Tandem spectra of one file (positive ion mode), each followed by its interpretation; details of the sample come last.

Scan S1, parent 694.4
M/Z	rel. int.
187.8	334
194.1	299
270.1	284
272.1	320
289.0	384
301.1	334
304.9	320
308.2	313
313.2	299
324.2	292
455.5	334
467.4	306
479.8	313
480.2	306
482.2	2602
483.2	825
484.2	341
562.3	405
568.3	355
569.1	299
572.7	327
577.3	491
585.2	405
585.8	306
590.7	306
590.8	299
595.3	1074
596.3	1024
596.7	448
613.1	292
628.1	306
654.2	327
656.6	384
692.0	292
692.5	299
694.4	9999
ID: Tentatively palmyramide A, CCCC1OC(=O)C(C(C)C)N=C(O)C(C(C)C)N(C)C(=O)C2CCCN2C(=O)C(Cc2ccccc2)OC(=O)C(C)OC(=O)C1(C)C (C36H53N3O9, [M+Na]+). A better scan would help confirm this. (p = 0.65). RT = 6.4 min.
Structure candidates for C36H53N3O9 [M+Na]+, most likely first: palmyramide A, CCCC1OC(=O)C(C(C)C)N=C(O)C(C(C)C)N(C)C(=O)C2CCCN2C(=O)C(Cc2ccccc2)OC(=O)C(C)OC(=O)C1(C)C (0.65); not listed (0.35)

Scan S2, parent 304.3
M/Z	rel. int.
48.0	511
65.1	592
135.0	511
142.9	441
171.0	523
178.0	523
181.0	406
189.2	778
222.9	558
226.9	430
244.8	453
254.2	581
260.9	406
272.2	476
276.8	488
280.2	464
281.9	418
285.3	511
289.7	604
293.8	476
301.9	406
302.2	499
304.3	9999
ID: Ion formula C18H35NNaO+; adduct and structure open. Another ion of the same compound would help confirm this. RT = 8.0 min

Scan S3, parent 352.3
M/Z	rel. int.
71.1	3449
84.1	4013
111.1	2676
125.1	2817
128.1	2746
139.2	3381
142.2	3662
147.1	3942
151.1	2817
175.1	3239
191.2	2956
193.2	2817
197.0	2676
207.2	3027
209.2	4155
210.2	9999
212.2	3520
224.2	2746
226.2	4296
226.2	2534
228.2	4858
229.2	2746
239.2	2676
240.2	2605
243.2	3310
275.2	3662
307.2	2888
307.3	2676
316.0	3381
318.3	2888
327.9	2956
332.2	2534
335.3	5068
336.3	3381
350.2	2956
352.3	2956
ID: Ion formula C22H42NO2+; adduct and structure open. A better scan would help confirm this. RT = 7.5 min

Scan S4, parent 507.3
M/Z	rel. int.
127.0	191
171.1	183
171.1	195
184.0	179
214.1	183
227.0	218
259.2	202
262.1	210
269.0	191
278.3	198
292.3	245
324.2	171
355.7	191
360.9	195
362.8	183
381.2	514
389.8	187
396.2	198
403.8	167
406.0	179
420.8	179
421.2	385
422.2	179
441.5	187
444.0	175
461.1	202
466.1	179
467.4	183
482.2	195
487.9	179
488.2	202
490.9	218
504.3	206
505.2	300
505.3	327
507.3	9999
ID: Ion formula probably C29H47O7+. A better scan would help confirm this. RT = 6.5 min

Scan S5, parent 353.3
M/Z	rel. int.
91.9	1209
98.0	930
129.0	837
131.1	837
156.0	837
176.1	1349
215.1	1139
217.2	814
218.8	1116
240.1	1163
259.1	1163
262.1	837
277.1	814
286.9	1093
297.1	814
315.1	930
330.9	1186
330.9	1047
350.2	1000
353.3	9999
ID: Ion formula probably C21H37O4+. A better scan would help confirm this. RT = 6.5 min

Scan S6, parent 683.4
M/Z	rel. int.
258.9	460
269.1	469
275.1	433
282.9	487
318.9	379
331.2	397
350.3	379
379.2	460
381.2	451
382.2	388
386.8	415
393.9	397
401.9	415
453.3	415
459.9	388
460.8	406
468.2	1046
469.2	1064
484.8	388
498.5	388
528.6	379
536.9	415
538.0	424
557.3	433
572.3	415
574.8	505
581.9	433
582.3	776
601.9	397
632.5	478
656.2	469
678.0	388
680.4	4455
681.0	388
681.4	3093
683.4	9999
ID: Ion formula probably C35H64NaO11+. Another ion of the same compound would help confirm this. RT = 6.3 min

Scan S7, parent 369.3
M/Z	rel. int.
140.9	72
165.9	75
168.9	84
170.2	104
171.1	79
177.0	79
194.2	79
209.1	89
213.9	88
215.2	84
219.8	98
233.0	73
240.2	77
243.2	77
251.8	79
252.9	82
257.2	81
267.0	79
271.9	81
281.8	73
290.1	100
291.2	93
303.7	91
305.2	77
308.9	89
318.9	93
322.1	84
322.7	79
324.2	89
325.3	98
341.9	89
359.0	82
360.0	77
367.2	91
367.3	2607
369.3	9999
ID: Ion formula probably C22H41O4+. RT = 7.3 min

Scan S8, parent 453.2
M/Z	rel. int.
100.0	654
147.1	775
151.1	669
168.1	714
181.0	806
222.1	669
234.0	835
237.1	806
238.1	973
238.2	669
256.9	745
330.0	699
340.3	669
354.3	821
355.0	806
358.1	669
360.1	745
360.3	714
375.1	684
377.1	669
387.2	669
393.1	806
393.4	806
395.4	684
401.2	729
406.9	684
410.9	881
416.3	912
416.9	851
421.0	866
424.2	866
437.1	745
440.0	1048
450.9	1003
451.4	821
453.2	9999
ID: Ion formula probably C24H30KO6+. Another ion of the same compound would help confirm this. RT = 3.8 min

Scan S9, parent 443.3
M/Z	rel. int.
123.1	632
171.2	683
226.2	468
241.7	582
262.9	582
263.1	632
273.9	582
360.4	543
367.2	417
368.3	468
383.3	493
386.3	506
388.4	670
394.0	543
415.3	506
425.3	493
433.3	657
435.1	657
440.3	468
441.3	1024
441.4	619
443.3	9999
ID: Ion formula probably C23H48NaO6+. Another ion of the same compound would help confirm this. RT = 7.3 min

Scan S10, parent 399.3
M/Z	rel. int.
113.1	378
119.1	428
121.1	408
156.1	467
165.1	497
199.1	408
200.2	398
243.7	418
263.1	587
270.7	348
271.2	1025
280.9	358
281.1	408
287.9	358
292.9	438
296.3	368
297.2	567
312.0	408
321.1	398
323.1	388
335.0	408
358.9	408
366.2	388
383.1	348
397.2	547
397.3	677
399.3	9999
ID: Ion formula probably C21H44NaO5+. Another ion of the same compound would help confirm this. RT = 6.6 min

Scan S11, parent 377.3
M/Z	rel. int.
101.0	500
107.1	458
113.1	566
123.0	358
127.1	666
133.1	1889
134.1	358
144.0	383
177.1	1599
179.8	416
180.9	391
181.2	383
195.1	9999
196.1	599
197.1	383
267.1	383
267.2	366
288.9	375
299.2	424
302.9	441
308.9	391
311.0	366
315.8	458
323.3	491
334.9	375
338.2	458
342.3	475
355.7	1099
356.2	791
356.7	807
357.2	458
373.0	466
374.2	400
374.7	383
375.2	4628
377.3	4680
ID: Ion formula probably C21H45O5+. (p = 0.58). RT = 6.9 min.
Structure candidates for C21H44O5 [M+H]+, most likely first: 2-[2-[2-(2-tridecoxyethoxy)ethoxy]ethoxy]ethanol, CCCCCCCCCCCCCOCCOCCOCCOCCO (0.38); 2-[2-[2-(2-tridecan-6-yloxyethoxy)ethoxy]ethoxy]ethanol, CCCCCCCC(CCCCC)OCCOCCOCCOCCO (0.04); 2-[2-[2-(2-tridecan-7-yloxyethoxy)ethoxy]ethoxy]ethanol, CCCCCCC(CCCCCC)OCCOCCOCCOCCO (0.03); not listed (0.55)

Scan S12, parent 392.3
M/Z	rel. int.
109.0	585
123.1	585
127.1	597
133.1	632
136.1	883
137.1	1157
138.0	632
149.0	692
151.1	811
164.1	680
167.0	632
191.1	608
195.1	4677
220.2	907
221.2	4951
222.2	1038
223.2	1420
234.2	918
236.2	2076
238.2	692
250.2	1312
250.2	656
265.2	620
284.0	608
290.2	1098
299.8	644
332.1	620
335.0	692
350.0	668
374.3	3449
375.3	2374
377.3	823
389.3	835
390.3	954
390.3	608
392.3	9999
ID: Ion formula probably C24H42NO3+. A better scan would help confirm this. (p = 0.72). RT = 7.5 min

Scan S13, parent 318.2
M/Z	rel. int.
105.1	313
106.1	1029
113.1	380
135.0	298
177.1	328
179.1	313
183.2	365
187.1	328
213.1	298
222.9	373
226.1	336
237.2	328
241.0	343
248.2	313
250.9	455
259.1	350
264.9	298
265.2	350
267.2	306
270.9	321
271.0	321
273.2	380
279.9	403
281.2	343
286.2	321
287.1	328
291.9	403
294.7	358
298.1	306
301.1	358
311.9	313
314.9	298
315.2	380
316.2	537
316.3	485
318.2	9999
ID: Ion formula probably C20H32NO2+. A better scan would help confirm this. RT = 5.4 min

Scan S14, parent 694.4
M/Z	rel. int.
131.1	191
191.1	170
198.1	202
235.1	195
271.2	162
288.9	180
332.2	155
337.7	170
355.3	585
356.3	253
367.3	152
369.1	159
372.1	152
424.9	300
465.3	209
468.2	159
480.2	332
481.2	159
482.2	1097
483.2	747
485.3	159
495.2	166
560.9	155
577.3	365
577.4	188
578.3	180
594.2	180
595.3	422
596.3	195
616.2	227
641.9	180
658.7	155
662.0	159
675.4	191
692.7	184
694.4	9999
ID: Tentatively palmyramide A, CCCC1OC(=O)C(C(C)C)N=C(O)C(C(C)C)N(C)C(=O)C2CCCN2C(=O)C(Cc2ccccc2)OC(=O)C(C)OC(=O)C1(C)C (C36H53N3O9, [M+Na]+). A better scan would help confirm this. (p = 0.58). RT = 6.9 min.
Structure candidates for C36H53N3O9 [M+Na]+, most likely first: palmyramide A, CCCC1OC(=O)C(C(C)C)N=C(O)C(C(C)C)N(C)C(=O)C2CCCN2C(=O)C(Cc2ccccc2)OC(=O)C(C)OC(=O)C1(C)C (0.58); not listed (0.42)

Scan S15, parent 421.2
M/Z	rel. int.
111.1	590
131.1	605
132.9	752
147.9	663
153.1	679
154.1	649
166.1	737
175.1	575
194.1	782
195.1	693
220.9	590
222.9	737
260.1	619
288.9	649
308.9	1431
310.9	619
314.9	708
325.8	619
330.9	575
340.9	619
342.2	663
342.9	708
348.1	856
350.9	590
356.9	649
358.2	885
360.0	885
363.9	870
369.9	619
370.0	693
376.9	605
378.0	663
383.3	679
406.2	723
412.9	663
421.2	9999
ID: Ion formula probably C18H39NaO7P+. A better scan would help confirm this. RT = 5.8 min

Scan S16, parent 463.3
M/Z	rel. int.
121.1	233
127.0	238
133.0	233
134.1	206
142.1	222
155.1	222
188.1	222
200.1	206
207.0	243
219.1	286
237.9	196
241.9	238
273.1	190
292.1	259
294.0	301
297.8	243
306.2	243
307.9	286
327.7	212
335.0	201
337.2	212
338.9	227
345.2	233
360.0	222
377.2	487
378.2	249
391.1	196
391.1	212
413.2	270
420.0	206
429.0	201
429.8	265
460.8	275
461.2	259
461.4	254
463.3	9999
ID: Ion formula probably C25H44NaO6+. Another ion of the same compound would help confirm this. RT = 6.6 min

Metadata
Organism: Cyanobacteria
Acquired on: maXis
Preparation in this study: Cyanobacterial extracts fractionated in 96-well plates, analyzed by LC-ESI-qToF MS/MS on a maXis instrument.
Sample metadata: method: LC-ESI-qToF MS/MS, maXis
Project: Cyanobacteria
MassIVE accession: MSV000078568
